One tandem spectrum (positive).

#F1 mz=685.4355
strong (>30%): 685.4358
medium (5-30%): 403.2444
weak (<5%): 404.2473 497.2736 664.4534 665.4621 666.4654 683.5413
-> Tentative composition C42H63NaO4P+. This ion alone may not settle the call. Observed at 11.2 min.

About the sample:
Sample origin: Cyanobacteria
Mass spectrometer: maXis
Study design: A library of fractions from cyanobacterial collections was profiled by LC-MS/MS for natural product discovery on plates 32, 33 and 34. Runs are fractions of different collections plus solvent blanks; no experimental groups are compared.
Dataset: Cyanobacteria Plate 32 33 34
Accession: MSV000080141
